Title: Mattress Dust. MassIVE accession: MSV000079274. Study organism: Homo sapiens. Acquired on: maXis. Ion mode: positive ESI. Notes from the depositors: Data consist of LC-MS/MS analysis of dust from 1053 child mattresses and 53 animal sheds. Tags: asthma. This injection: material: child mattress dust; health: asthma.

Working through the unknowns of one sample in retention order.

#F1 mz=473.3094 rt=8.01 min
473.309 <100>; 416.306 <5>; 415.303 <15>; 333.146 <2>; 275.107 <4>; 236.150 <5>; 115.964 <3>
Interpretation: Best ion formula, uncertain: C23H46NaO8+.
Fragment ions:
473.309 = C23H46NaO8+ (precursor)
275.107 = C10H20NaO7+

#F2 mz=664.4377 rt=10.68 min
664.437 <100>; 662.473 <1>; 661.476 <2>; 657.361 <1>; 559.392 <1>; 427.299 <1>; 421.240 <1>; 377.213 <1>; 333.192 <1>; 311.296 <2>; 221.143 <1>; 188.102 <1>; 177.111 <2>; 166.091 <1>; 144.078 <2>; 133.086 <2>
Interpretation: Candidate ion formulas, none certain: C44H58NO4+ 0.10. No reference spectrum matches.

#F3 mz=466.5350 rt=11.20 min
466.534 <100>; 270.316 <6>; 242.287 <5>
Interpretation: Composition C32H68N+; not identified further. Class: Organonitrogen compounds. A better scan would help confirm this.
Fragment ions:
466.534 = C32H68N+ (precursor)
270.316 = C18H40N+

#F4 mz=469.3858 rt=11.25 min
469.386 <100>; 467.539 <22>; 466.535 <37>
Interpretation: Composition C26H54NaO5+; not identified further. This ion alone may not settle the call.

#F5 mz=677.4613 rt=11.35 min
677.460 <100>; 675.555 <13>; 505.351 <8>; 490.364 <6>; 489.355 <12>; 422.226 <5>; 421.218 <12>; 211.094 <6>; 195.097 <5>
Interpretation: Composition C37H66NaO9+; not identified further.
Fragment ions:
677.460 = C37H66NaO9+ (precursor)
421.218 = C21H34NaO7+
211.094 = C9H16NaO4+
195.097 = C9H16NaO3+

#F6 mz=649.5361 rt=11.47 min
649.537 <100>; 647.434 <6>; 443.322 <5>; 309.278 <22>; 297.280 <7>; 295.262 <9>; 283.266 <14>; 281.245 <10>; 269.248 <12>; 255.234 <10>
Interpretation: Candidate ion formulas, none certain: C40H73O6+ 0.24. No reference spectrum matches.

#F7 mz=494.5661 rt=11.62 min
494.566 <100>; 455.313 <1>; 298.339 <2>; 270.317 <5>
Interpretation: [M]+ of C34H72N; a weak lead is Dihexadecyldimethylammonium, CCCCCCCCCCCCCCCC[N+](C)(C)CCCCCCCCCCCCCCCC or something close to it.
Fragment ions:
494.566 = C34H72N+ (precursor)
270.317 = C18H40N+
Structure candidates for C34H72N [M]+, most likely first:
Dihexadecyldimethylammonium, CCCCCCCCCCCCCCCC[N+](C)(C)CCCCCCCCCCCCCCCC: 0.58
hexadecan-2-yl-hexadecyl-dimethylazanium, CCCCCCCCCCCCCCCC[N+](C)(C)C(C)CCCCCCCCCCCCCC: 0.04
bis(2-hexyldecyl)-dimethylazanium, CCCCCCCCC(CCCCCC)C[N+](C)(C)CC(CCCCCC)CCCCCCCC: 0.04
none of these: 0.34

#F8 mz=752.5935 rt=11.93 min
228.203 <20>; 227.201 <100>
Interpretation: [M+NH4]+ of C40H78O11; a weak lead is CCCCCCCCCCCC(=O)OCCOCCOCCOCCOCCOCCOCCOCCOC(=O)CCCCCCCCCCC or something close to it.
Fragment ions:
227.201 = C14H27O2+
Structure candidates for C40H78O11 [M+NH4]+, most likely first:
CCCCCCCCCCCC(=O)OCCOCCOCCOCCOCCOCCOCCOCCOC(=O)CCCCCCCCCCC: 0.67
none of these: 0.33

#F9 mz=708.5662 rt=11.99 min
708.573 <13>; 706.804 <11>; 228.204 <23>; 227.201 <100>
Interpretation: Likely formula C38H74O10 ([M+NH4]+, ion C38H78NO10+). A better scan would help confirm this.
Fragment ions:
227.201 = C14H27O2+
Structure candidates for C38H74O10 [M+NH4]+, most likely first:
CCCCCCCCCCCC(=O)OCCOCCOCCOCCOCCOCCOCCOC(=O)CCCCCCCCCCC: 0.39
none of these: 0.61

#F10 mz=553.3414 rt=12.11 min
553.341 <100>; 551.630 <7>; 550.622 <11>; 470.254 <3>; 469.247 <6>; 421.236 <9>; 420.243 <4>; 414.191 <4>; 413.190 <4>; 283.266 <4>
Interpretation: Best ion formula, uncertain: C32H51NaO4P+. This ion alone may not settle the call.
